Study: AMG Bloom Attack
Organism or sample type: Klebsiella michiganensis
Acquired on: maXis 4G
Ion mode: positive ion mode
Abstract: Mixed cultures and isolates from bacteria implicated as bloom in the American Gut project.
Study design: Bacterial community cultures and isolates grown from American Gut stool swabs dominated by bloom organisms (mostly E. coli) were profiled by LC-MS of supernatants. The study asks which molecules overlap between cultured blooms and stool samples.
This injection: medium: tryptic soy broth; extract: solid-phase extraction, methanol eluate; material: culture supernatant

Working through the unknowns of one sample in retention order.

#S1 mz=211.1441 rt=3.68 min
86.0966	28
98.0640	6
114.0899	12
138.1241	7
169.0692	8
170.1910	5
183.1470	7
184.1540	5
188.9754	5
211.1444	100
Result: [M+H]+ of C11H18N2O2; a weak lead is Cyclo(proline-leucine), CC(C)CC1NC(=O)C2CCCN2C1=O or something close to it.

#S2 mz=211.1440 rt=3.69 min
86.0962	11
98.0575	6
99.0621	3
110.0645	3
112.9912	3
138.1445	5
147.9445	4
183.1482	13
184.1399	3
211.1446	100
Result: Ion C11H19N2O2+, likely [M+H]+ of C11H18N2O2; structure open.

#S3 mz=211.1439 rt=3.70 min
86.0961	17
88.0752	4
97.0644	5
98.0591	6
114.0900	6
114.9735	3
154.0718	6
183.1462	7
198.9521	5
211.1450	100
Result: Ion C11H19N2O2+, likely [M+H]+ of C11H18N2O2; structure open. Class: Carboxylic acids and derivatives. (p = 0.73).
Peak formulas, by exact mass: 211.1450 C11H19N2O2+ (precursor); 114.0900 C6H12NO+ (C5H7NO lost); 98.0591 C5H8NO+; 97.0644 C6H9O+; 88.0752 C4H10NO+; 86.0961 C5H12N+
Ranked candidates for C11H18N2O2 [M+H]+: Cyclo(proline-leucine), CC(C)CC1NC(=O)C2CCCN2C1=O, p=32%; CCCCC1NC(=O)C2CCCN2C1=O, p=5%; not listed, p=63%

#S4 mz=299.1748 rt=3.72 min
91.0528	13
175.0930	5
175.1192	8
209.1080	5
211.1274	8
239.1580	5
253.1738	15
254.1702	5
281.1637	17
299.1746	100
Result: Tentative composition C18H23N2O2+.

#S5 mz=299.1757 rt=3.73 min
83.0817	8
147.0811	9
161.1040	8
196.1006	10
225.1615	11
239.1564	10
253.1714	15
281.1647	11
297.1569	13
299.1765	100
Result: Tentative composition C18H23N2O2+.

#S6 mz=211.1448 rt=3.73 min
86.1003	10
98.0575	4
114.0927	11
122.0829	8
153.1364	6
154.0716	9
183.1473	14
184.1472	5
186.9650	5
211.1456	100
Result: [M+H]+ of C11H18N2O2; a weak lead is Cyclo(proline-leucine), CC(C)CC1NC(=O)C2CCCN2C1=O or something close to it. Class: Carboxylic acids and derivatives. (p = 0.61).
Peak formulas, by exact mass: 211.1456 C11H19N2O2+ (precursor); 183.1473 C10H19N2O+ (CO lost); 114.0927 C6H12NO+ (C5H7NO lost)
Ranked candidates for C11H18N2O2 [M+H]+: Cyclo(proline-leucine), CC(C)CC1NC(=O)C2CCCN2C1=O, p=44%; not listed, p=56%

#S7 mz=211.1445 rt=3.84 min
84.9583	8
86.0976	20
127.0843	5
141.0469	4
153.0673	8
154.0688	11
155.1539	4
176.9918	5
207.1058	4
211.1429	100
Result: [M+H]+ of C11H18N2O2; a weak lead is Cyclo(proline-leucine), CC(C)CC1NC(=O)C2CCCN2C1=O or something close to it.

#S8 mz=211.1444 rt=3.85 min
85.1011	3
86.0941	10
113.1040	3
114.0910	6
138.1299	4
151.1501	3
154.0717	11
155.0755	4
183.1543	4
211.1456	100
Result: [M+H]+ of C11H18N2O2; a weak lead is Cyclo(proline-leucine), CC(C)CC1NC(=O)C2CCCN2C1=O or something close to it.

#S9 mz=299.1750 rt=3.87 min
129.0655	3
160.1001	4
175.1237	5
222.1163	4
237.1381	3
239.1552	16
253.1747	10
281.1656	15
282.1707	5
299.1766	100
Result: Losses from the precursor: H2O to 281.1656, C2H4O2 to 239.1552.

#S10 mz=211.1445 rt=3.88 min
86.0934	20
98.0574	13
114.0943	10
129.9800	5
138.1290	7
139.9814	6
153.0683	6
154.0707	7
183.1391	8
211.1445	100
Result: Composition C11H19N2O2+; not identified further.

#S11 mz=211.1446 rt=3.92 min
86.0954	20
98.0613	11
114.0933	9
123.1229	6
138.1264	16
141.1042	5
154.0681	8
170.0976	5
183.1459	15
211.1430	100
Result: [M+H]+ of C11H18N2O2; a weak lead is Cyclo(proline-leucine), CC(C)CC1NC(=O)C2CCCN2C1=O or something close to it.

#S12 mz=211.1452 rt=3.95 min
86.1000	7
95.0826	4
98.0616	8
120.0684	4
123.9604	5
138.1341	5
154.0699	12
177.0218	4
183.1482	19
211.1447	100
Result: Composition C11H19N2O2+; not identified further. A better scan would help confirm this.

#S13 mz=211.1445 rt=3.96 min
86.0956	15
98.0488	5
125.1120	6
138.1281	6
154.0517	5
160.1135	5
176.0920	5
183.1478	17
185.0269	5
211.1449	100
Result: [M+H]+ of C11H18N2O2; a weak lead is Cyclo(proline-leucine), CC(C)CC1NC(=O)C2CCCN2C1=O or something close to it.

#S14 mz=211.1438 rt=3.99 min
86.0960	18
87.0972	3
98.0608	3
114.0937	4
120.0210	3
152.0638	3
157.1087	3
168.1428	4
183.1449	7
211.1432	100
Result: Tentative composition C11H19N2O2+.

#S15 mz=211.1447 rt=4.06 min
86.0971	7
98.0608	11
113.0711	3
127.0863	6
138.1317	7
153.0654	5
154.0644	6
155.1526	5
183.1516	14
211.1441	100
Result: Tentative composition C11H19N2O2+.

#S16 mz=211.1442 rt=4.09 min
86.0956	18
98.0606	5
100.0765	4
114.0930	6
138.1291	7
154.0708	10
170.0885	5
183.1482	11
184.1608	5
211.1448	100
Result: Likely Cyclo(proline-leucine), CC(C)CC1NC(=O)C2CCCN2C1=O or a close isomer (C11H18N2O2, [M+H]+). Class: Carboxylic acids and derivatives. (p = 0.82).
Peak formulas, by exact mass: 211.1448 C11H19N2O2+ (precursor); 183.1482 C10H19N2O+ (CO lost); 138.1291 C9H16N+ (C2H3NO2 lost); 100.0765 C5H10NO+; 98.0606 C5H8NO+; 86.0956 C5H12N+
Ranked candidates for C11H18N2O2 [M+H]+: Cyclo(proline-leucine), CC(C)CC1NC(=O)C2CCCN2C1=O, p=44%; not listed, p=56%

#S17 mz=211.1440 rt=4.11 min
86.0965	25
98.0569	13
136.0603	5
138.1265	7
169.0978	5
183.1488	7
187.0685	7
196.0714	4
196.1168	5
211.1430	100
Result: Tentative composition C11H19N2O2+.

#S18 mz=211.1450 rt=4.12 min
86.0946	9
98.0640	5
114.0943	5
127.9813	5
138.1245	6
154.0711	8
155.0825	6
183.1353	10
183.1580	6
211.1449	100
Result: Tentative composition C11H19N2O2+.

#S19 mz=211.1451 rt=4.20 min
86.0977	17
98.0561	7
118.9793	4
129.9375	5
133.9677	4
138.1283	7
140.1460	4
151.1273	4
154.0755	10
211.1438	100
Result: [M+H]+ of C11H18N2O2; a weak lead is Cyclo(proline-leucine), CC(C)CC1NC(=O)C2CCCN2C1=O or something close to it.

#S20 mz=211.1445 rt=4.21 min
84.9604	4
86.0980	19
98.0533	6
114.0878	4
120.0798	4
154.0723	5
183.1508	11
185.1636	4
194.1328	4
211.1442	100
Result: Tentative composition C11H19N2O2+.

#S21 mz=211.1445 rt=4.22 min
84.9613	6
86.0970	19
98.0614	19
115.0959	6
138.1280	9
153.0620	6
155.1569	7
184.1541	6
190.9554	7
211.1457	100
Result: [M+H]+ of C11H18N2O2; a weak lead is Cyclo(proline-leucine), CC(C)CC1NC(=O)C2CCCN2C1=O or something close to it.

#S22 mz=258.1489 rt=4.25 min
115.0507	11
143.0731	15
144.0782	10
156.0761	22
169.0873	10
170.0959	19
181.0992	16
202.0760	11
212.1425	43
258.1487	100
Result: Ion C16H20NO2+, likely [M+H]+ of C16H19NO2; structure open.

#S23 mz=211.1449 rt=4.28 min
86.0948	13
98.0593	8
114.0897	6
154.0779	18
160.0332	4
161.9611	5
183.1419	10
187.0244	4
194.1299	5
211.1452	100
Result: Composition C11H19N2O2+; not identified further. A better scan would help confirm this.

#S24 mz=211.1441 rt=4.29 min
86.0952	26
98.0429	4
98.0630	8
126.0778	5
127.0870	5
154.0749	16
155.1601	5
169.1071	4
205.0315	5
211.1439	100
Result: Likely Cyclo(proline-leucine), CC(C)CC1NC(=O)C2CCCN2C1=O or a close isomer (C11H18N2O2, [M+H]+). Class: Carboxylic acids and derivatives. A better scan would help confirm this. (p = 0.82).
Peak formulas, by exact mass: 211.1439 C11H19N2O2+ (precursor); 127.0870 C6H11N2O+ (C5H8O lost); 86.0952 C5H12N+
Ranked candidates for C11H18N2O2 [M+H]+: Cyclo(proline-leucine), CC(C)CC1NC(=O)C2CCCN2C1=O, p=35%; CCCCC1NC(=O)C2CCCN2C1=O, p=3%; not listed, p=62%

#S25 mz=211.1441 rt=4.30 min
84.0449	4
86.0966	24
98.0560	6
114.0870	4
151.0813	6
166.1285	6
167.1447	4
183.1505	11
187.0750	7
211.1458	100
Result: [M+H]+ of C11H18N2O2; a weak lead is Cyclo(proline-leucine), CC(C)CC1NC(=O)C2CCCN2C1=O or something close to it.

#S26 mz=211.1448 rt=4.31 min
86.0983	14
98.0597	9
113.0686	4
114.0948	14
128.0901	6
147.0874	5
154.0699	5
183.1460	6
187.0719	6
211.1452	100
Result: Tentative composition C11H19N2O2+.

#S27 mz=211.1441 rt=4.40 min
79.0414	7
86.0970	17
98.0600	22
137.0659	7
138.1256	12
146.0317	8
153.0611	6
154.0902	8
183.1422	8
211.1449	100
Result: Ion C11H19N2O2+, likely [M+H]+ of C11H18N2O2; structure open.

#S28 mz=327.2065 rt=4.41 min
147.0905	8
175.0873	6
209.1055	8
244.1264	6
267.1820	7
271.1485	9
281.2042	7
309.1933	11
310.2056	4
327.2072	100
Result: Tentative composition C20H27N2O2+.

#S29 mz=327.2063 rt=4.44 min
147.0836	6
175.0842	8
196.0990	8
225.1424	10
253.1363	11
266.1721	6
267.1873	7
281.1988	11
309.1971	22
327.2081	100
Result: Ion C20H27N2O2+, likely [M+H]+ of C20H26N2O2; structure open.

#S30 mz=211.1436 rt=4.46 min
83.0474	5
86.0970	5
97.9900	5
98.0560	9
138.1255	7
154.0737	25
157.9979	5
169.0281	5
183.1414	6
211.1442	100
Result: [M+H]+ of C11H18N2O2; a weak lead is Cyclo(proline-leucine), CC(C)CC1NC(=O)C2CCCN2C1=O or something close to it.

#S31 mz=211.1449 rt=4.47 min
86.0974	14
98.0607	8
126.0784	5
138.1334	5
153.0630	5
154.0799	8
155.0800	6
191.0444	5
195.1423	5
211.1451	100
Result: Ion C11H19N2O2+, likely [M+H]+ of C11H18N2O2; structure open.

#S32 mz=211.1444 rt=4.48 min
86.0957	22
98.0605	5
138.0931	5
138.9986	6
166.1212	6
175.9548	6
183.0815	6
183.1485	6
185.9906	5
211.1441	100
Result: Ion C11H19N2O2+, likely [M+H]+ of C11H18N2O2; structure open.

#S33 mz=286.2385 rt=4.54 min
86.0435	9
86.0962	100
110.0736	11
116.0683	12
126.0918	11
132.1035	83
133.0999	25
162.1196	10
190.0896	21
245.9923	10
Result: [M+H]+ of C16H31NO3; a weak lead is Leu-C10:0, CCCCCCCCCC(=O)NC(CC(C)C)C(=O)O or something close to it. Class: Carboxylic acids and derivatives. (p = 0.58).
Peak formulas, by exact mass: 133.0999 C10H13+; 126.0918 C7H12NO+; 86.0962 C5H12N+
Ranked candidates for C16H31NO3 [M+H]+: Leu-C10:0, CCCCCCCCCC(=O)NC(CC(C)C)C(=O)O, p=46%; not listed, p=54%

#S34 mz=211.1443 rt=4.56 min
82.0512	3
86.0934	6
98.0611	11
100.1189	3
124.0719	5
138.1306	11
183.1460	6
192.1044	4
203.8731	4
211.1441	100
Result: Tentative composition C11H19N2O2+.
